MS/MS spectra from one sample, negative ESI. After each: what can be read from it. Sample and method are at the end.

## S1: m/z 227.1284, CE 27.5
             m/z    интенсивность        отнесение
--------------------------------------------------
         80.0254             0.02
         83.0489             0.07
         84.0203             0.04
        163.1120             0.05 C11H15O- loss of CH2O2 + H2O
        165.1276             0.04 C11H17O- loss of CH2O3
        199.1333             0.09 C11H19O3- loss of CO
        209.1176             1.00 C12H17O3- loss of H2O
        210.1210             0.09
        227.1284             0.14 C12H19O4- precursor
Annotation: Best ion formula, uncertain: C12H19O4-. This spectrum alone may not be enough to confirm it. (p = 0.66).

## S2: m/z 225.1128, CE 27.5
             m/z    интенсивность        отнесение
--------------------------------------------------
         59.0125             0.08
         97.0282             0.09
        109.0649             0.17
        136.9871             0.06
        142.0264             0.06
        163.1119             0.17 C11H15O- loss of CH2O3
        181.1225             0.15 C11H17O2- loss of CO2
        207.1020             0.69 C12H15O3- loss of H2O
        208.1053             0.06
        225.1128             1.00 C12H17O4- precursor
Annotation: Best ion formula, uncertain: C12H17O4-. This spectrum alone may not be enough to confirm it. (p = 0.74).

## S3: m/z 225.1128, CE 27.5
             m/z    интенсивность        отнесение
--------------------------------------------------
         59.0126             0.06
         73.0282             0.20
         95.0487             0.03
        109.0647             0.11
        136.9866             0.04
        163.1120             0.19 C11H15O- loss of CH2O3
        181.1226             1.00 C11H17O2- loss of CO2
        182.1260             0.10
        207.1020             0.27 C12H15O3- loss of H2O
        225.1128             0.65 C12H17O4- precursor
Annotation: Best ion formula, uncertain: C12H17O4-. This spectrum alone may not be enough to confirm it. (p = 0.75).

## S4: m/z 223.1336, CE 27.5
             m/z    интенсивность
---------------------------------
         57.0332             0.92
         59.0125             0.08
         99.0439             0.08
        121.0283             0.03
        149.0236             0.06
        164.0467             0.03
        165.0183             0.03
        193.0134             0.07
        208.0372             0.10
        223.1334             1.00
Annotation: Composition C13H19O3-; not identified further.

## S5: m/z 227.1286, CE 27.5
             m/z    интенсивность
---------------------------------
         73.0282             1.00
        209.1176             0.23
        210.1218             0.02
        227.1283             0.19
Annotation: Composition C12H19O4-; not identified further.

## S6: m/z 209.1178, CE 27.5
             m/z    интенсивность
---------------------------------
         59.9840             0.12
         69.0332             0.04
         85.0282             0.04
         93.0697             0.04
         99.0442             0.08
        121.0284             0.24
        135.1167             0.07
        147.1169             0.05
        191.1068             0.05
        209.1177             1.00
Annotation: Best ion formula, uncertain: C12H17O3-.

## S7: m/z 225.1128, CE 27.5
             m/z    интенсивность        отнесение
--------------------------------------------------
         59.0124             0.02
         65.0020             0.02
         73.0282             0.11
         95.0491             0.06
        163.1120             0.16 C11H15O- loss of CH2O3
        181.1227             0.75 C11H17O2- loss of CO2
        182.1264             0.07
        198.0769             0.02
        207.1021             0.05 C12H15O3- loss of H2O
        225.1129             1.00 C12H17O4- precursor
Annotation: Best ion formula, uncertain: C12H17O4-. This spectrum alone may not be enough to confirm it. (p = 0.74).

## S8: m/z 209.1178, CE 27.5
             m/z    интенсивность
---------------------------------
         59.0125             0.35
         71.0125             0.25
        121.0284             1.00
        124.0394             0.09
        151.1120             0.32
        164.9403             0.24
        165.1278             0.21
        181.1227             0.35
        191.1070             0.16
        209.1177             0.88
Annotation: Best ion formula, uncertain: C12H17O3-. This spectrum alone may not be enough to confirm it.
